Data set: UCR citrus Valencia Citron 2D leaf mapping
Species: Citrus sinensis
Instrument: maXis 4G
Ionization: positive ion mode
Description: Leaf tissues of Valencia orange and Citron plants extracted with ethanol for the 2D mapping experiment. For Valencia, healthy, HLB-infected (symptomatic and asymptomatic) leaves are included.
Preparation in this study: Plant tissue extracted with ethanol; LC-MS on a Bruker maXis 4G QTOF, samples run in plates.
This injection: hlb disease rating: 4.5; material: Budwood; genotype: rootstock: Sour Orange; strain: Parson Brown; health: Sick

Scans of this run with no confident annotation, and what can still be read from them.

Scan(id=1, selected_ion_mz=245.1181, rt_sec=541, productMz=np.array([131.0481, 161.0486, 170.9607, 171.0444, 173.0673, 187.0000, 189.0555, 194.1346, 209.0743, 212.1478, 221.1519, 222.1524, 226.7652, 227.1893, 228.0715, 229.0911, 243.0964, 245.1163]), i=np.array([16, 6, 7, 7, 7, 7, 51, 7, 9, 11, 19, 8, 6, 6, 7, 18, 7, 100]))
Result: Ion formula probably C15H17O3+.

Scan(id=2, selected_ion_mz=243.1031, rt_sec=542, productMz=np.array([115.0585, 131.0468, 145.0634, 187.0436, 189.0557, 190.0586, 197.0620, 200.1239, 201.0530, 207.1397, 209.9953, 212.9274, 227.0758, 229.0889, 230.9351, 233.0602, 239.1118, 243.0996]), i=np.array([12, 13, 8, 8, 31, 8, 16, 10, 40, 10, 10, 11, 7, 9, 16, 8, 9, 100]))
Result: Composition C15H15O3+; not identified further. A better scan would help confirm this.

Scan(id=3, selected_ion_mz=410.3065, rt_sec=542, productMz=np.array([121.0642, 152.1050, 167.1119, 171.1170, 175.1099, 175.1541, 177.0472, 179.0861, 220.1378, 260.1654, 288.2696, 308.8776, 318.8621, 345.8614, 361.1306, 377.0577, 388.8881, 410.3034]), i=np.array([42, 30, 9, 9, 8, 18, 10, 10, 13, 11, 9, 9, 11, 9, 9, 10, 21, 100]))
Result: Composition C27H40NO2+; not identified further. A better scan would help confirm this.

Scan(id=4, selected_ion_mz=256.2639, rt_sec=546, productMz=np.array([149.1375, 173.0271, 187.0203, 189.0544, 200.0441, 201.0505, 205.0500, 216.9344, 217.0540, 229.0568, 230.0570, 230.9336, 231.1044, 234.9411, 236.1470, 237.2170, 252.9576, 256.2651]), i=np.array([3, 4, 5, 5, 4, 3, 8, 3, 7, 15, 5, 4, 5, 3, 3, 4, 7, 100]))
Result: Ion formula probably C16H34NO+. A better scan would help confirm this.

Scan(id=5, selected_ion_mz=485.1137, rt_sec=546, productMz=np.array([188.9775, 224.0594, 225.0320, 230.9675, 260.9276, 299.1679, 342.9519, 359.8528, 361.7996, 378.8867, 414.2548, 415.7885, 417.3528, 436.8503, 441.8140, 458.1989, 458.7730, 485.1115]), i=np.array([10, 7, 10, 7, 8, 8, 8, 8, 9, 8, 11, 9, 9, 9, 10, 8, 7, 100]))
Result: Ion formula probably C23H21F3N2NaO3S+. Another ion of the same compound would help confirm this.

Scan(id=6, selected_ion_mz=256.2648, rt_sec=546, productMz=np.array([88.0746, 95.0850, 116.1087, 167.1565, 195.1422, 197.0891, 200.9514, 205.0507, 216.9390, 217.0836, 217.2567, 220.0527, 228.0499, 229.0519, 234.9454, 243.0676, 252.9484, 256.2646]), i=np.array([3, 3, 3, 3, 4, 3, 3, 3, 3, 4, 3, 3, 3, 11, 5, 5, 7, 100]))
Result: Ion formula probably C16H34NO+. A better scan would help confirm this.

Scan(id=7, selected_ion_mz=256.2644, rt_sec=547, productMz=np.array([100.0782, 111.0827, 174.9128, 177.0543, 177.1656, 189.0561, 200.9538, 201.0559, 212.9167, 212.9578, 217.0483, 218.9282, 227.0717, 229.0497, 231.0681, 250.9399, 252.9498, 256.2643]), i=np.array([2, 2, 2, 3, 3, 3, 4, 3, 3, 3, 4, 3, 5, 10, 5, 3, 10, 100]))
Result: Ion formula probably C16H34NO+. A better scan would help confirm this.

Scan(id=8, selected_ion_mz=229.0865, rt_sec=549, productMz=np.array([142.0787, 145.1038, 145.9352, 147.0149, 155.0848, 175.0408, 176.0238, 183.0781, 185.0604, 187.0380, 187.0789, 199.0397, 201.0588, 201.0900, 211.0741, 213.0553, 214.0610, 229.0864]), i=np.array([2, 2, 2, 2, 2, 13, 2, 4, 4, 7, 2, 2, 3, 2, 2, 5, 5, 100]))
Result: Peaks explained: 213.0553 C13H9O3+, 187.0380 C11H7O3+. Composition C14H13O3+; not identified further.

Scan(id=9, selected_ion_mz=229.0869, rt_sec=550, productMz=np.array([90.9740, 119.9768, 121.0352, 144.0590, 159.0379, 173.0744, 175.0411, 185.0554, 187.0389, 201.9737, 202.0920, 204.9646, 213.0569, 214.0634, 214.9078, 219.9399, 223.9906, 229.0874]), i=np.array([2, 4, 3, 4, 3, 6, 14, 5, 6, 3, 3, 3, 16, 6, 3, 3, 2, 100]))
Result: Composition C14H13O3+; not identified further. A better scan would help confirm this.

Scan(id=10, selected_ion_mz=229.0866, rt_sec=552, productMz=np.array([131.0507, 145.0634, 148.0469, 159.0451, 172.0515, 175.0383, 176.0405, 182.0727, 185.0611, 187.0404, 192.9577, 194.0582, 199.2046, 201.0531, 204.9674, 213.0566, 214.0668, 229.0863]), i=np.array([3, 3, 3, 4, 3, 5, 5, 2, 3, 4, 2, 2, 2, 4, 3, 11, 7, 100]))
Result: Composition C14H13O3+; not identified further.

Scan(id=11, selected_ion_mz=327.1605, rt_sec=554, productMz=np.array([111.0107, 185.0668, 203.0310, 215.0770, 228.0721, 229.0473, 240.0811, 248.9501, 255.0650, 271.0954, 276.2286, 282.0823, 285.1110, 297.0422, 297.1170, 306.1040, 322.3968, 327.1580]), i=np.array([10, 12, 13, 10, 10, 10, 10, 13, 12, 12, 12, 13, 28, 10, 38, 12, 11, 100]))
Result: Ion formula probably C20H23O4+.

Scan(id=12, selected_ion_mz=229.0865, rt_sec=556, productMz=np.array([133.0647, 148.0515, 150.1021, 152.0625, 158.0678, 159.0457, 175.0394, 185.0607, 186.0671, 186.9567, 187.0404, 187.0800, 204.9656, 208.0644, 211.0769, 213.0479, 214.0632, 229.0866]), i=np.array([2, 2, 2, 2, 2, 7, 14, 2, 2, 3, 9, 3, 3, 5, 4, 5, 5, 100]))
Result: Fragment formulas: 187.0404 C11H7O3+, 175.0394 C10H7O3+. Ion C14H13O3+, likely [M+H]+ of C14H12O3; structure open.
Possible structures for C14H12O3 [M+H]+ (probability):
2-prop-1-en-2-yl-2,3-dihydrofuro[2,3-g]chromen-6-one, C=C(C)C1Cc2cc3oc(=O)ccc3cc2O1 (0.06)
angenomalin, C=C(C)C1Cc2c(ccc3ccc(=O)oc23)O1 (0.04)
not listed (0.90)

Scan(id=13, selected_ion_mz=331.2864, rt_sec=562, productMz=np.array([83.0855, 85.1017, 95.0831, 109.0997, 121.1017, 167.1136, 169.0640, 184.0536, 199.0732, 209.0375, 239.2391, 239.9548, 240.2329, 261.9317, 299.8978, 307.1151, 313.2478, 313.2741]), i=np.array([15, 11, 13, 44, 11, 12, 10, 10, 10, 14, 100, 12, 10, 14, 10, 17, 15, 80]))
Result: Ion C19H39O4+, likely [M+H]+ of C19H38O4; structure open.

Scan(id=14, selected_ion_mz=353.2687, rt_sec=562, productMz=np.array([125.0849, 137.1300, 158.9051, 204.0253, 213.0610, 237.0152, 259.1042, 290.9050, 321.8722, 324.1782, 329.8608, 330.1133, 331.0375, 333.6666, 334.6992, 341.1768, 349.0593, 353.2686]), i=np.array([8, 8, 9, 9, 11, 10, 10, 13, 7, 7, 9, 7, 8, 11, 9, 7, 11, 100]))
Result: Ion formula probably C19H38NaO4+. Another ion of the same compound would help confirm this.

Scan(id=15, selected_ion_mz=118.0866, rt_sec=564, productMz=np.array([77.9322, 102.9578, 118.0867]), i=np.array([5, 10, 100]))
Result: Composition C5H12NO2+; not identified further. A better scan would help confirm this.

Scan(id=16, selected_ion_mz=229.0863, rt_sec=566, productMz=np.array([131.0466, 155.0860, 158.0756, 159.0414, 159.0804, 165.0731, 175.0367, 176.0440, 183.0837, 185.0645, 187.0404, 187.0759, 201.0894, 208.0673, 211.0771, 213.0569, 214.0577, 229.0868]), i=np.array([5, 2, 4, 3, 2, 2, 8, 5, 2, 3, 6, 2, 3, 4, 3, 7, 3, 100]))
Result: Composition C14H13O3+; not identified further. A better scan would help confirm this.

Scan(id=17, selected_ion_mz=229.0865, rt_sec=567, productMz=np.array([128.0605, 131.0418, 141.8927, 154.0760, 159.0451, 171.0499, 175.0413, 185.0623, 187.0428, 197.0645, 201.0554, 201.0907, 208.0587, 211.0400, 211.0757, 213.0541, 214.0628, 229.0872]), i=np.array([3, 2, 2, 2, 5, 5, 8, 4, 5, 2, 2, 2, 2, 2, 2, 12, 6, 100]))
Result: Assigned ions: 213.0541 C13H9O3+, 159.0451 C10H7O2+. Composition C14H13O3+; not identified further.

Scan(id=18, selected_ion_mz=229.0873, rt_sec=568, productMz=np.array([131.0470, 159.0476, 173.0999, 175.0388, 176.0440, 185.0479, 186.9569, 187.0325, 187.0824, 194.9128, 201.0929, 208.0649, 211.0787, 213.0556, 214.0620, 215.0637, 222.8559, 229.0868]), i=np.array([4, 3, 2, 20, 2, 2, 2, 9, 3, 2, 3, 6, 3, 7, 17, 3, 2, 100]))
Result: Ion formula probably C14H13O3+.

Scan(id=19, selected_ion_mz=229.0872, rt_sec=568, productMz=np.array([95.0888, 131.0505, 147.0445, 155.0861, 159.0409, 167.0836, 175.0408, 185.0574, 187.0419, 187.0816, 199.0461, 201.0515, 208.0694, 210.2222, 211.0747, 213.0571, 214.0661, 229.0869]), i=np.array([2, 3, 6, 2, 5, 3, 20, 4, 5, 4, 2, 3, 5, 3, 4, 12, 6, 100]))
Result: Composition C14H13O3+; not identified further. A better scan would help confirm this.

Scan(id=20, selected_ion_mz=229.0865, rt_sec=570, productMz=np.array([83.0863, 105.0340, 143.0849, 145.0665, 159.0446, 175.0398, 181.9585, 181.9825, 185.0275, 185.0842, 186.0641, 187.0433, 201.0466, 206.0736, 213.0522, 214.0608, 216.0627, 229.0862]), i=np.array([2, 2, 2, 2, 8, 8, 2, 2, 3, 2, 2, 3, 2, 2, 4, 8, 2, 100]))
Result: Composition C14H13O3+; not identified further.

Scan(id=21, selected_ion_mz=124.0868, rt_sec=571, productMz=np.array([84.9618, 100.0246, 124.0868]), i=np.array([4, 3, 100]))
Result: Composition C6H10N3+; not identified further. A better scan would help confirm this.

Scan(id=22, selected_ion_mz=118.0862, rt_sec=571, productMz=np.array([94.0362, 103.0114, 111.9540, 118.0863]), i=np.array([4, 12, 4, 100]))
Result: Composition C5H12NO2+; not identified further.

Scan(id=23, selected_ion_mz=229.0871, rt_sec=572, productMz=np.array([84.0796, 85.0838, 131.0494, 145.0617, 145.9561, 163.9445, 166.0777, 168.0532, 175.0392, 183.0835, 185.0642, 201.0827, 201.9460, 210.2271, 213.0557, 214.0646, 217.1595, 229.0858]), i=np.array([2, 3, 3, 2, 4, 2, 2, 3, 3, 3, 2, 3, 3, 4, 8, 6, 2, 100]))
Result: Unknown.

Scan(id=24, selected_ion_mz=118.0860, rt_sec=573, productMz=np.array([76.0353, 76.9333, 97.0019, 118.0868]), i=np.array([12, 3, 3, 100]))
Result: Ion formula probably C5H12NO2+.

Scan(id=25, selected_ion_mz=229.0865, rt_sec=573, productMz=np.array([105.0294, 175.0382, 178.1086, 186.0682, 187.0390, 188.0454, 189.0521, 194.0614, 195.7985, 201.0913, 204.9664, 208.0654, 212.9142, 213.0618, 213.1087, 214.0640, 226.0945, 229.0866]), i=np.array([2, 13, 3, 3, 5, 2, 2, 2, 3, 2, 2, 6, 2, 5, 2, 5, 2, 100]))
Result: Main product ions: 187.0390 C11H7O3+, 175.0382 C10H7O3+. Ion formula probably C14H13O3+.
